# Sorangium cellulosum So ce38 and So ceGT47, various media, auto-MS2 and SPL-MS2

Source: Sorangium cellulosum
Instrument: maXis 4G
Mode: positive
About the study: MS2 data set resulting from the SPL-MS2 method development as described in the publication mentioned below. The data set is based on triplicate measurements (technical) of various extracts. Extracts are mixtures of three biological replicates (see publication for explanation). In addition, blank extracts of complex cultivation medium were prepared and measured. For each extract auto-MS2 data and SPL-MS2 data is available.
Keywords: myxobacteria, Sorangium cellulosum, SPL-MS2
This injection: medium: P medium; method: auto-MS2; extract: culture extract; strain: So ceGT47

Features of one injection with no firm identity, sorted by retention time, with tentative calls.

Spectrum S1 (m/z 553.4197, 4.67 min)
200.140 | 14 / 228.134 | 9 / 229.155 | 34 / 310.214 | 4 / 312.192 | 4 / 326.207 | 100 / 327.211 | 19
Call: Ranked ion formulas (unconfirmed): C31H57N2O6+ (score 0.18, explains 73%). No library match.

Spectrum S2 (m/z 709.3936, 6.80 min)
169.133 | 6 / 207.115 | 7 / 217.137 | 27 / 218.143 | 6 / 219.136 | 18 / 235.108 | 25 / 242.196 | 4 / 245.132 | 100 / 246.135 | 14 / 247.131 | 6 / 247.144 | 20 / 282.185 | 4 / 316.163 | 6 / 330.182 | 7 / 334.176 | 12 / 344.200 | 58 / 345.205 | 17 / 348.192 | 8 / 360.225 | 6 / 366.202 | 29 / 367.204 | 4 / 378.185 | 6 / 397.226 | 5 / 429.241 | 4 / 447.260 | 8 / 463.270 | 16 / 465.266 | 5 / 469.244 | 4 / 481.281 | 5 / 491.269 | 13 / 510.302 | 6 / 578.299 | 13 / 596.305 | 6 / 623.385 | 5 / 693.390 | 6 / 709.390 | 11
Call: Best ion formula, uncertain: C34H57N6O8S+. Estimated probability 0.57.
Peak assignments: 169.133: C9H17N2O+ | 217.137: C10H21N2OS+ | 219.136: C10H15N6+ | 235.108: C12H15N2O3+ | 242.196: C11H24N5O+ | 247.144: C14H19N2O2+ | 334.176: C17H24N3O4+ | 348.192: C18H26N3O4+ | 360.225: C15H30N5O5+ | 578.299: C28H44N5O6S+ | 623.385: C32H55N4O6S+ (C2H2N2O2 lost) | 709.390: C34H57N6O8S+ precursor

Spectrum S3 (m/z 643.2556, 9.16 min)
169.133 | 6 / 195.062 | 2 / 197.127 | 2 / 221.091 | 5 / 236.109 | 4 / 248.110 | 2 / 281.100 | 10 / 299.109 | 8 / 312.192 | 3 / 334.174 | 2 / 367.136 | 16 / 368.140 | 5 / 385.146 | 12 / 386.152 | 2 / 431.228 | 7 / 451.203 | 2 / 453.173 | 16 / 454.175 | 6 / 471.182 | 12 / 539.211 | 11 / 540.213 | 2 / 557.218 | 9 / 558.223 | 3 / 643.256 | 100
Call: [M+Na]+ of C28H44O15, probably CC(O)CC(=O)OC(C)CC(=O)OC(C)CC(=O)OC(C)CC(=O)OC(C)CC(=O)OC(C)CC(=O)OC(C)CC(=O)O. Class: Carboxylic acids and derivatives. Estimated probability 0.74.
Candidates for C28H44O15 [M+Na]+, with the chance of each: 74% CC(O)CC(=O)OC(C)CC(=O)OC(C)CC(=O)OC(C)CC(=O)OC(C)CC(=O)OC(C)CC(=O)OC(C)CC(=O)O | 26% none of these
Peak assignments: 195.062: C8H12NaO4+ | 431.228: C21H35O9+ | 451.203: C16H35O14+ | 557.218: C24H38NaO13+ (C4H6O2 lost) | 643.256: C28H44NaO15+ precursor

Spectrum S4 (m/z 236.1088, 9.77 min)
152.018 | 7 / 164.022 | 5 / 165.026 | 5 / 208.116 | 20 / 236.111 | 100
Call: Best ion formula, uncertain: C13H18NOS+. Estimated probability 0.62.
Peak assignments: 152.018: C7H6NOS+ (C6H12 lost) | 208.116: C12H18NS+ (CO lost) | 236.111: C13H18NOS+ precursor

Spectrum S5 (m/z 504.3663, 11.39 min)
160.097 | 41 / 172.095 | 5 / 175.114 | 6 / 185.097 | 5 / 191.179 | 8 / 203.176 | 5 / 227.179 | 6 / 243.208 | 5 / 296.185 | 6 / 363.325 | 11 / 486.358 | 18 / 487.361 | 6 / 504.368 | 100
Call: Best ion formula, uncertain: C30H50NO5+. Estimated probability 0.80.
Peak assignments: 160.097: C7H14NO3+ | 185.097: C13H13O+ | 191.179: C14H23+ | 227.179: C17H23+ | 296.185: C16H26NO4+ | 363.325: C24H43O2+ | 486.358: C30H48NO4+ (H2O lost) | 504.368: C30H50NO5+ precursor

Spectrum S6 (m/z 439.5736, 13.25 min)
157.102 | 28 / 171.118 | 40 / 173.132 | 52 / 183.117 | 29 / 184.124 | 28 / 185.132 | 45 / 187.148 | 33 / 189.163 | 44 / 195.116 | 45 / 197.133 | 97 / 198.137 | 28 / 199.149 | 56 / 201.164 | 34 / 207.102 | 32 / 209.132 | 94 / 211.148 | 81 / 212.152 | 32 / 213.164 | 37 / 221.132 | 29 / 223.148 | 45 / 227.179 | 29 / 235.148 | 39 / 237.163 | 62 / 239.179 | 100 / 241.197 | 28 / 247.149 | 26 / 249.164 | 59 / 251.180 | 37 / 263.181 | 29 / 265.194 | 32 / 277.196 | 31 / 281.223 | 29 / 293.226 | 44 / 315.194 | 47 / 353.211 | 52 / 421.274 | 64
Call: Fragments with one fitting formula: 173.132 C13H17+, 171.118 C13H15+, 157.102 C12H13+. No confident formula. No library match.

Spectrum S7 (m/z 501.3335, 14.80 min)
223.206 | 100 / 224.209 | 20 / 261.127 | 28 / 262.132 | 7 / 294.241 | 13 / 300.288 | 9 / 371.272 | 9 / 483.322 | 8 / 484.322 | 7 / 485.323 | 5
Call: Ranked ion formulas (unconfirmed): C29H45N2O5+ (score 0.25, explains 77%). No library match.

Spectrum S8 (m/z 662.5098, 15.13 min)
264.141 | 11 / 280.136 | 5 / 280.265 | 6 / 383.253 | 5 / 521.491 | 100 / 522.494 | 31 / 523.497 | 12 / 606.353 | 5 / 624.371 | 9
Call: Best ion formula, uncertain: C36H73NO7P+. Class: Glycerophospholipids. Estimated probability 0.82.
Peak assignments: 280.265: C18H34NO+ | 383.253: C18H40O6P+ | 521.491: C34H65O3+
